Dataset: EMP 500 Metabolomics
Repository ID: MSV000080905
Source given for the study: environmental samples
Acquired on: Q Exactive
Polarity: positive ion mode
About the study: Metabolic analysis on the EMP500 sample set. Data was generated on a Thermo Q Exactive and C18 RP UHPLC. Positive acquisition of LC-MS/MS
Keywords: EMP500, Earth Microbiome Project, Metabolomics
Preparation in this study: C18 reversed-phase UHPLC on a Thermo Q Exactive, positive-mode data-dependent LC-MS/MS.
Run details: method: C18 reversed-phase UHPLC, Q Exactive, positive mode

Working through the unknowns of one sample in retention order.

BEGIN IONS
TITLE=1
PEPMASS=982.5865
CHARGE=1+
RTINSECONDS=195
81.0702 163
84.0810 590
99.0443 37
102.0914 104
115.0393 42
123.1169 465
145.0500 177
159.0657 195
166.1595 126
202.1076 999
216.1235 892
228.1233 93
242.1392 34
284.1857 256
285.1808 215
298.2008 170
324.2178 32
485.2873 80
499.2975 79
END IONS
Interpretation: Fragments with one fitting formula: 166.1595 C11H20N+, 123.1169 C9H15+, 84.0810 C5H10N+, 81.0702 C6H9+.

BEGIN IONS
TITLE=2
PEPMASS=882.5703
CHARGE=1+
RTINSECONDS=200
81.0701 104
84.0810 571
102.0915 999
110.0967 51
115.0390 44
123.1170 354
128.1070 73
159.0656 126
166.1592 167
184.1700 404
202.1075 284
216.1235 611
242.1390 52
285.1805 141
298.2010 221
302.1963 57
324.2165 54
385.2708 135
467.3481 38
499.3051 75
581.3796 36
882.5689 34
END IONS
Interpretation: Fragments with one fitting formula: 166.1592 C11H20N+, 123.1170 C9H15+, 110.0967 C7H12N+, 102.0915 C5H12NO+, 84.0810 C5H10N+, 81.0701 C6H9+.

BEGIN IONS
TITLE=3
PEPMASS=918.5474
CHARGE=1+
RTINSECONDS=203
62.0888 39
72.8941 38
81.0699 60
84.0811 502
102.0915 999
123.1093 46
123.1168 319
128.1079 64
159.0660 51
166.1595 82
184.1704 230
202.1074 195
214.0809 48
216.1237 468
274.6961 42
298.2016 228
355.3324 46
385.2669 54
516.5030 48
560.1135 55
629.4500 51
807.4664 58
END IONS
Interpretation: Fragments with one fitting formula: 166.1595 C11H20N+, 128.1079 C7H14NO+, 123.1168 C9H15+, 102.0915 C5H12NO+, 84.0811 C5H10N+, 81.0699 C6H9+.

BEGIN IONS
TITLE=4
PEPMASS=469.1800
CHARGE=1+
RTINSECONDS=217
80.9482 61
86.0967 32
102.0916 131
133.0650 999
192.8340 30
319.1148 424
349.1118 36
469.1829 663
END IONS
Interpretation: Best ion formula, uncertain: C24H30NaO8+. (p = 0.54).
Peak assignments: 469.1829 C24H30NaO8+ (precursor); 319.1148 C15H20NaO6+; 133.0650 C9H9O+

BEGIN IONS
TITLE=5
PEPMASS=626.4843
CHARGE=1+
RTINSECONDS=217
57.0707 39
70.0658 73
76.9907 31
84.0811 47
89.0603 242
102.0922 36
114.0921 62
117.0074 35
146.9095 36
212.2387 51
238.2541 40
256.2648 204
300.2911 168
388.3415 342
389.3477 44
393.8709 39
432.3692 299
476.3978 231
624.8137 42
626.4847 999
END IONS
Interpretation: Ranked ion formulas (unconfirmed): C32H68NO10+ (score 0.52, explains 80%). Under C32H68NO10+: peaks explained: 476.3978 C26H54NO6+, 432.3692 C24H50NO5+, 388.3415 C22H46NO4+, 300.2911 C18H38NO2+, 256.2648 C16H34NO+, 238.2541 C16H32N+, 212.2387 C14H30N+, 89.0603 C4H9O2+, 57.0707 C4H9+.

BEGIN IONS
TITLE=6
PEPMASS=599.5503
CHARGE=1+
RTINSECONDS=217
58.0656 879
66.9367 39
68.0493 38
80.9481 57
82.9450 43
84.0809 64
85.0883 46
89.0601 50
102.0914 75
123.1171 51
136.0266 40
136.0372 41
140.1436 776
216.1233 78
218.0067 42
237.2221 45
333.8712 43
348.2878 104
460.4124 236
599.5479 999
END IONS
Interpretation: Best ion formula, uncertain: C35H67N8+. (p = 0.70).
Candidates for C35H66N8 [M+H]+, with the chance of each: CC(C)(C)CC(C)(C)Nc1nc2nc(n1)N(C1CC(C)(C)NC(C)(C)C1)CCCCCCN2C1CC(C)(C)NC(C)(C)C1 16%; Cc1nc(NC2CCCCC2)nc(N(CCCCCCN(C)C2CC(C)(C)NC(C)(C)C2)C2CC(C)(C)NC(C)(C)C2)n1 10%; none of these 74%
Peak assignments: 599.5479 C35H67N8+ (precursor); 460.4124 C26H50N7+; 348.2878 C18H34N7+; 140.1436 C9H18N+; 123.1171 C9H15+; 84.0809 C5H10N+; 68.0493 C4H6N+; 58.0656 C3H8N+

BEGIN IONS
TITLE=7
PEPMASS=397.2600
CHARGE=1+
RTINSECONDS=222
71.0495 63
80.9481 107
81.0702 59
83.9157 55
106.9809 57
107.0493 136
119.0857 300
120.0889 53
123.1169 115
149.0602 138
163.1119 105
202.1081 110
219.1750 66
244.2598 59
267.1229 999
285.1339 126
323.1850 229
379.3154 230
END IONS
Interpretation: [M+H]+ of C22H36O6; best candidate, uncertain: CC(C)(C)c1cc(CCC(=O)OCC(CO)(CO)CO)cc(C(C)(C)C)c1O. (p = 0.65).
Candidates for C22H36O6 [M+H]+, with the chance of each: CC(C)(C)c1cc(CCC(=O)OCC(CO)(CO)CO)cc(C(C)(C)C)c1O 65%; CC(C)(C)c1cc(CCC(=O)C(O)C(CO)(CO)CO)cc(C(C)(C)C)c1O 3%; none of these 32%
Peak assignments: 323.1850 C18H27O5+; 285.1339 C14H21O6+; 267.1229 C14H19O5+; 219.1750 C15H23O+; 163.1119 C11H15O+; 149.0602 C9H9O2+; 123.1169 C9H15+; 119.0857 C9H11+; 107.0493 C7H7O+; 81.0702 C6H9+; 71.0495 C4H7O+

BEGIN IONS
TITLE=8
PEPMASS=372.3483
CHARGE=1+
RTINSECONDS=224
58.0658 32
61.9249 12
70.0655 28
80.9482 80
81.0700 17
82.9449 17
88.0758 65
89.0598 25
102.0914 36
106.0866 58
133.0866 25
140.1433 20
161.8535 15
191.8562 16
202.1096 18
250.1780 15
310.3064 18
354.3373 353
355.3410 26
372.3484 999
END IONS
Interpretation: C22H46NO3+; most likely C22H45NO3 as [M+H]+. No structure assigned. (p = 0.79).
Peak assignments: 372.3484 C22H46NO3+ (precursor); 354.3373 C22H44NO2+; 140.1433 C9H18N+; 106.0866 C4H12NO2+; 102.0914 C5H12NO+; 88.0758 C4H10NO+; 81.0700 C6H9+; 70.0655 C4H8N+; 58.0658 C3H8N+
